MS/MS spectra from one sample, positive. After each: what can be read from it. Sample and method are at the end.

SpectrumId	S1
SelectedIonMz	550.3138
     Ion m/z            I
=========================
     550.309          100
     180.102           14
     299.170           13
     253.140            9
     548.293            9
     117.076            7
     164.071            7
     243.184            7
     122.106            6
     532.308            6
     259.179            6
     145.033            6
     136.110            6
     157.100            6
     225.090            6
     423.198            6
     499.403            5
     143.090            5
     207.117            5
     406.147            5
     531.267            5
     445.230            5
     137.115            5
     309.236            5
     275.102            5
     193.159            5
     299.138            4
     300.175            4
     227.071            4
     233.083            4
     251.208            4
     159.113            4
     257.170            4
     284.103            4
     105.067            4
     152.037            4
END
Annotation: C31H45NNaO6+; most likely C31H45NO6 as [M+Na]+. No structure assigned. Class: Steroids and steroid derivatives. Another ion of the same compound would help confirm this. Estimated probability 0.89. Eluted at 367 s.
Annotated peaks: 550.309 = C31H45NNaO6+ (precursor); 445.230 = C27H34NaO4+; 299.138 = C20H20NaO+; 275.102 = C17H16NaO2+; 257.170 = C12H26NaO4+; 253.140 = C12H22NaO4+; 227.071 = C14H11O3+; 225.090 = C15H13O2+; 207.117 = C16H15+; 193.159 = C13H21O+; 180.102 = C10H14NO2+; 164.071 = C9H10NO2+

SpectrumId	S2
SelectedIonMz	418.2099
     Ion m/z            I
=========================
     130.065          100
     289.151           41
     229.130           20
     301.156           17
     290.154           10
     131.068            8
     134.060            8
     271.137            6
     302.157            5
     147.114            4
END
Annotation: C25H28N3O3+; most likely C25H27N3O3 as [M+H]+. No structure assigned. Estimated probability 0.85. Eluted at 344 s.
Annotated peaks: 289.151 = C16H21N2O3+; 147.114 = C6H15N2O2+; 134.060 = C8H8NO+; 130.065 = C9H8N+

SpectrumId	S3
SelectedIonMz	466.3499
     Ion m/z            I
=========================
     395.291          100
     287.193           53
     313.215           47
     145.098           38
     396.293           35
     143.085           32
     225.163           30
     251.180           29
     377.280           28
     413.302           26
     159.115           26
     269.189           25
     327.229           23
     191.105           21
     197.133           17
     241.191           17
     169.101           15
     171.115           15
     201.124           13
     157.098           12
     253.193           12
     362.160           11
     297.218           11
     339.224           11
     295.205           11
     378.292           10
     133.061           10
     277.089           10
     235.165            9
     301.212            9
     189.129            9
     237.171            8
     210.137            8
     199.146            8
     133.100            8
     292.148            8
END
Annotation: C27H48NO5+; most likely C27H44O5 as [M+NH4]+. No structure assigned. Eluted at 360 s.

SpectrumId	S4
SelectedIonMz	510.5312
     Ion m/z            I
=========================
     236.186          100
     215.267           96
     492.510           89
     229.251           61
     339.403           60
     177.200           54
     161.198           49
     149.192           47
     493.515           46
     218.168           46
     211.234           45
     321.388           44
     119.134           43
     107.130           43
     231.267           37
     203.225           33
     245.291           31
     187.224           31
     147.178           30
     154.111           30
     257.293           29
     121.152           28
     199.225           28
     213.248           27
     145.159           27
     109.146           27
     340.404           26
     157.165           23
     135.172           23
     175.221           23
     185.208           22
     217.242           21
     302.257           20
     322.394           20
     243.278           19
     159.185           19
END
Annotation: By mass alone: 159.185 C9H23N2+, 145.159 C9H21O+. Eluted at 388 s.

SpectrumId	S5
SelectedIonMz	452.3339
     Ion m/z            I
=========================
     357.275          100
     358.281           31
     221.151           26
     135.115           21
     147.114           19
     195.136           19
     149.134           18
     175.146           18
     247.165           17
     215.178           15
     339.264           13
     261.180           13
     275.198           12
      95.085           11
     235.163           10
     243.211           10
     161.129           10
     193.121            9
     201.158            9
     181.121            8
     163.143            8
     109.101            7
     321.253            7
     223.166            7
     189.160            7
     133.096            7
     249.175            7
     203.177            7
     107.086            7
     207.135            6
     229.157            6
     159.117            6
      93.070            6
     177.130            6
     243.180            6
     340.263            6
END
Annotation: C26H46NO5+; most likely C26H42O5 as [M+NH4]+. No structure assigned. Class: Steroids and steroid derivatives. A better scan would help confirm this. Estimated probability 0.88. Eluted at 375 s.
Annotated peaks: 357.275 = C24H37O2+; 340.263 = C23H34NO+; 275.198 = C18H27O2+; 243.211 = C18H27+; 229.157 = C16H21O+; 221.151 = C14H21O2+; 215.178 = C16H23+; 203.177 = C15H23+; 195.136 = C12H19O2+; 193.121 = C12H17O2+; 181.121 = C11H17O2+; 159.117 = C12H15+; 135.115 = C10H15+; 109.101 = C8H13+; 107.086 = C8H11+; 95.085 = C7H11+; 93.070 = C7H9+
Chance of each structure for C26H42O5 [M+NH4]+: 0.07 CC(=O)OC1CCC2(C)C(C1)CC(O)C1C2CCC2(C)C(C(C)CCC(=O)O)CCC12; 0.05 CC(=O)OC1CC2CC(O)CCC2(C)C2CCC3(C)C(C(C)CCC(=O)O)CCC3C12; 0.03 CC(=O)OC1CC2C(CCC3CC(O)CCC32C)C2CCC(C(C)CCC(=O)O)C12C; 0.85 other

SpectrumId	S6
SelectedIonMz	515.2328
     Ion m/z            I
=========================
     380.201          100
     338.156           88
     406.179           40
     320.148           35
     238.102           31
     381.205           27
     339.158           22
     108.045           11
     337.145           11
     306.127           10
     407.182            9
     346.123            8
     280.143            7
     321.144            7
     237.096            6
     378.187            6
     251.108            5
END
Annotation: C31H32FN2O4+; most likely C31H31FN2O4 as [M+H]+. No structure assigned. Estimated probability 0.84. Eluted at 362 s.
Annotated peaks: 346.123 = C22H17FNO2+; 238.102 = C16H13FN+
Chance of each structure for C31H31FN2O4 [M+H]+: 0.16 CC(C)c1c(C(=O)Nc2ccc(O)cc2)c(-c2ccccc2)c(-c2ccc(F)cc2)n1CCCCC(=O)O (in silico); 0.84 other

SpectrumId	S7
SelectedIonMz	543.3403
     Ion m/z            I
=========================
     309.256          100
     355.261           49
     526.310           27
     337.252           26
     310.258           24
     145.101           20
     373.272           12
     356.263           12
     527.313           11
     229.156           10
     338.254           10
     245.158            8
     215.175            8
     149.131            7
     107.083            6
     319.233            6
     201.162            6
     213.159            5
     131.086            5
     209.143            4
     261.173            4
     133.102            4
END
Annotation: Best ion formula, uncertain: C31H47N2O6+. Estimated probability 0.56. Eluted at 370 s.
Annotated peaks: 526.310 = C31H44NO6+; 373.272 = C24H37O3+; 337.252 = C24H33O+; 309.256 = C23H33+; 215.175 = C11H23N2O2+; 213.159 = C11H21N2O2+; 201.162 = C15H21+; 149.131 = C11H17+; 145.101 = C11H13+; 133.102 = C10H13+; 131.086 = C10H11+
Chance of each structure for C31H43NO6 [M+NH4]+: 0.06 Cc1ccc(OC(=O)CCC(C)C2CCC3C4CCC5CC(O)CCC5(C)C4CC(=O)C23C)c([N+](=O)[O-])c1 (in silico); 0.04 CC(CCC(=O)Nc1ccc(O)c(C(=O)O)c1)C1CCC2C3CCC4CC(O)CCC4(C)C3CC(=O)C12C (in silico); 0.90 other

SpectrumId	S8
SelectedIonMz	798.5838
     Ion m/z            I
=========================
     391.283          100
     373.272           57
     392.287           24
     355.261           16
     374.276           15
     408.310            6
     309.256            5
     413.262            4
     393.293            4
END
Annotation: Best ion formula, uncertain: C48H80NO8+. Another ion of the same compound would help confirm this. Estimated probability 0.73. Eluted at 357 s.
Annotated peaks: 408.310 = C24H42NO4+; 391.283 = C24H39O4+; 373.272 = C24H37O3+; 355.261 = C24H35O2+; 309.256 = C23H33+

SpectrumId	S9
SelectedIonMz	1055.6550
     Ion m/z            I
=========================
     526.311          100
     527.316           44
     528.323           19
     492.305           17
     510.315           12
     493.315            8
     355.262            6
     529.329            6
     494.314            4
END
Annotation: Composition C62H91N2O12+; not identified further. A better scan would help confirm this. Much of the strong signal is not assigned to this ion. Eluted at 369 s.

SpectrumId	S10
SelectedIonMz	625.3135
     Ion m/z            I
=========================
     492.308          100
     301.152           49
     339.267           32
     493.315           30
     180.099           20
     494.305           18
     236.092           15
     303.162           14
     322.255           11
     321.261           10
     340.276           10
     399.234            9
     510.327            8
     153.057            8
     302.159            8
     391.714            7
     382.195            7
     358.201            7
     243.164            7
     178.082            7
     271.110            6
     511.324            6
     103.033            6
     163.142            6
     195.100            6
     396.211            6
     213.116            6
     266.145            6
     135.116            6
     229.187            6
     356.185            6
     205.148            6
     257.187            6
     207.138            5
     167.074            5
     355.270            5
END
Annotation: Best ion formula, uncertain: C31H49N2O9S+. Another ion of the same compound would help confirm this. Estimated probability 0.83. Eluted at 345 s.
Annotated peaks: 511.324 = C28H47O8+; 303.162 = C15H27O4S+; 301.152 = C17H21N2O3+; 257.187 = C13H25N2O3+; 236.092 = C12H14NO4+; 207.138 = C13H19O2+; 195.100 = C11H15O3+; 167.074 = C6H15O3S+; 163.142 = C7H19N2O2+; 153.057 = C5H13O3S+; 135.116 = C10H15+; 103.033 = C3H7N2S+

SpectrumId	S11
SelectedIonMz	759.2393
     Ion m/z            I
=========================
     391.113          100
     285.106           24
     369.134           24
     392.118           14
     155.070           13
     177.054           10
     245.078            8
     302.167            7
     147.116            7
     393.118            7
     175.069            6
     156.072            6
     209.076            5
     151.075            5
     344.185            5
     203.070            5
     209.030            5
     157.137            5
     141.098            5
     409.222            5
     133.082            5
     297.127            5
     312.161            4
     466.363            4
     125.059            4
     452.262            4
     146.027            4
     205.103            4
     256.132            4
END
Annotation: Composition C42H40NaO12+; not identified further. A better scan would help confirm this. Estimated probability 0.97. Eluted at 362 s.
Annotated peaks: 285.106 = C15H18NaO4+; 209.030 = C6H9O8+; 203.070 = C12H11O3+; 177.054 = C10H9O3+; 155.070 = C8H11O3+; 151.075 = C9H11O2+; 147.116 = C11H15+; 125.059 = C7H9O2+

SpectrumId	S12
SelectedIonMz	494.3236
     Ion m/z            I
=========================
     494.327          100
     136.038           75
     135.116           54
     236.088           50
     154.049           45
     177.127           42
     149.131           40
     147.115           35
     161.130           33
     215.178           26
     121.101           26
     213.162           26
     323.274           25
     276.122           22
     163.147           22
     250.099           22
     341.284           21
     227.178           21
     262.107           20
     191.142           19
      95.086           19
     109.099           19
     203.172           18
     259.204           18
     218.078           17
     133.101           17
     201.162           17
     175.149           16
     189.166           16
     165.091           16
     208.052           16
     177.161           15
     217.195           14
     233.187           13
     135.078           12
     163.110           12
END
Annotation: Best ion formula, uncertain: C31H44NO4+. Class: Steroids and steroid derivatives. Estimated probability 0.89. Eluted at 372 s.
Annotated peaks: 494.327 = C31H44NO4+ (precursor); 341.284 = C24H37O+; 323.274 = C24H35+; 276.122 = C15H18NO4+; 262.107 = C14H16NO4+; 259.204 = C18H27O+; 233.187 = C16H25O+; 227.178 = C17H23+; 217.195 = C16H25+; 215.178 = C16H23+; 213.162 = C16H21+; 201.162 = C15H21+; 191.142 = C13H19O+; 177.127 = C12H17O+; 175.149 = C13H19+; 165.091 = C10H13O2+; 163.147 = C12H19+; 163.110 = C11H15O+; 154.049 = C7H8NO3+; 149.131 = C11H17+; 136.038 = C7H6NO2+; 135.116 = C10H15+; 133.101 = C10H13+; 121.101 = C9H13+; 109.099 = C8H13+; 95.086 = C7H11+

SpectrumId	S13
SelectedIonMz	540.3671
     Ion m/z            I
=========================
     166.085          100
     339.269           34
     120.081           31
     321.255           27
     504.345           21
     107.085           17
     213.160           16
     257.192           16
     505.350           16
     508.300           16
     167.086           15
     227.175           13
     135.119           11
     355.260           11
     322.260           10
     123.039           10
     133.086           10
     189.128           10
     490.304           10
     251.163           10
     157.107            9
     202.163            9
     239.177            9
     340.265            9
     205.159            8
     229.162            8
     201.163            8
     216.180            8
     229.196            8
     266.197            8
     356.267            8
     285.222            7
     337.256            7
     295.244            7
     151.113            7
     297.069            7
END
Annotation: [M+H]+ of C33H49NO5; probably Phenylalanine conjugated chenodeoxycholic acid, CC(CCC(=O)NC(Cc1ccccc1)C(=O)O)C1CCC2C3C(O)CC4CC(O)CCC4(C)C3CCC12C or a near isomer. Class: Steroids and steroid derivatives. Estimated probability 0.84. Eluted at 392 s.
Annotated peaks: 504.345 = C33H46NO3+; 355.260 = C24H35O2+; 340.265 = C23H34NO+; 339.269 = C24H35O+; 321.255 = C24H33+; 295.244 = C22H31+; 285.222 = C20H29O+; 266.197 = C12H28NO5+; 251.163 = C15H23O3+; 239.177 = C18H23+; 229.196 = C17H25+; 205.159 = C14H21O+; 201.163 = C15H21+; 189.128 = C13H17O+; 166.085 = C9H12NO2+; 120.081 = C8H10N+; 107.085 = C8H11+
Chance of each structure for C33H49NO5 [M+H]+: 0.26 Phe-DCA, CC(CCC(=O)NC(Cc1ccccc1)C(=O)O)C1CCC2C3CCC4CC(O)CCC4(C)C3CC(O)C12C; 0.24 Phenylalanine conjugated chenodeoxycholic acid, CC(CCC(=O)NC(Cc1ccccc1)C(=O)O)C1CCC2C3C(O)CC4CC(O)CCC4(C)C3CCC12C; 0.50 other

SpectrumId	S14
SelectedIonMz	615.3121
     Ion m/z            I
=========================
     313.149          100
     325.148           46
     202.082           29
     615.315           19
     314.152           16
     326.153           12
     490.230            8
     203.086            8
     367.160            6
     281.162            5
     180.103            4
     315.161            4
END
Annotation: Likely Urobilinogen, CCC1=C(C)C(Cc2[nH]c(Cc3[nH]c(CC4NC(=O)C(C)=C4CC)c(C)c3CCC(=O)O)c(CCC(=O)O)c2C)NC1=O (C33H44N4O6, [M+Na]+). Class: Tetrapyrroles and derivatives. Estimated probability 0.70. Eluted at 343 s.
Annotated peaks: 615.315 = C33H44N4NaO6+ (precursor); 180.103 = C10H14NO2+
Chance of each structure for C33H44N4O6 [M+Na]+: 0.70 Urobilinogen, CCC1=C(C)C(Cc2[nH]c(Cc3[nH]c(CC4NC(=O)C(C)=C4CC)c(C)c3CCC(=O)O)c(CCC(=O)O)c2C)NC1=O; 0.08 CCC1=C(C)C(Cc2[nH]c(Cc3[nH]c(CC4NC(=O)C(CC)=C4C)c(C)c3CCC(=O)O)c(CCC(=O)O)c2C)NC1=O; 0.22 other

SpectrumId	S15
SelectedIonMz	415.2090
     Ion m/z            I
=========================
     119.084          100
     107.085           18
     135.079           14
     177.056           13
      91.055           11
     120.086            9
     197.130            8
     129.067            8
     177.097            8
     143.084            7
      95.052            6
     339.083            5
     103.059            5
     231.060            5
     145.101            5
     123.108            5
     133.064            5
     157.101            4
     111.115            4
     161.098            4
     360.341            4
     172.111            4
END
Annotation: C24H31O6+; most likely C24H30O6 as [M+H]+. No structure assigned. Estimated probability 0.76. Eluted at 364 s.
Annotated peaks: 157.101 = C12H13+; 145.101 = C11H13+; 143.084 = C11H11+; 135.079 = C9H11O+; 133.064 = C9H9O+; 119.084 = C9H11+; 107.085 = C8H11+; 91.055 = C7H7+

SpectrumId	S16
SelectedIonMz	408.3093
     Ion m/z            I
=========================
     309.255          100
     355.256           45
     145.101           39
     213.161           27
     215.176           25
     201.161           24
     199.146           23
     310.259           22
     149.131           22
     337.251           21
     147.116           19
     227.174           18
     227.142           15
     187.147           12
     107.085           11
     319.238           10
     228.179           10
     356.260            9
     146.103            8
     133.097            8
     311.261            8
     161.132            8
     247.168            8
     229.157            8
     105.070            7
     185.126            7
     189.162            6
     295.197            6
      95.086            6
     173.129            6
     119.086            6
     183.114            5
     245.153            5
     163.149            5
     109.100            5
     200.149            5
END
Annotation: Tentatively 12-Ketolithocholic acid, CC(CCC(=O)O)C1CCC2C3CCC4CC(O)CCC4(C)C3CC(=O)C12C (C24H38O4, [M+NH4]+). Class: Steroids and steroid derivatives. Estimated probability 0.57. Eluted at 356 s.
Annotated peaks: 337.251 = C24H33O+; 319.238 = C24H31+; 309.255 = C23H33+; 247.168 = C16H23O2+; 201.161 = C15H21+; 199.146 = C15H19+; 189.162 = C14H21+; 187.147 = C14H19+; 163.149 = C12H19+; 161.132 = C12H17+; 149.131 = C11H17+; 147.116 = C11H15+; 145.101 = C11H13+; 119.086 = C9H11+; 109.100 = C8H13+; 107.085 = C8H11+; 105.070 = C8H9+; 95.086 = C7H11+
Chance of each structure for C24H38O4 [M+NH4]+: 0.57 12-Ketolithocholic acid, CC(CCC(=O)O)C1CCC2C3CCC4CC(O)CCC4(C)C3CC(=O)C12C; 0.06 7beta-Hydroxy-12-oxo-5beta-cholan-24-oic Acid, CC(CCC(=O)O)C1CCC2C3C(O)CC4CCCCC4(C)C3CC(=O)C12C; 0.06 7alpha-hydroxy-3-oxo-5beta-cholan-24-oate, CC(CCC(=O)O)C1CCC2C3C(O)CC4CC(=O)CCC4(C)C3CCC12C; 0.31 other

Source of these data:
Organisms in the study include: Homo sapiens, Bacteria
Instrument: Orbitrap Fusion
Preparation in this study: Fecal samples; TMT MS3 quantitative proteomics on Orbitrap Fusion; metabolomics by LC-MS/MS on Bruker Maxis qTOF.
Title: UC Severity Multiomics MSV000082094
MassIVE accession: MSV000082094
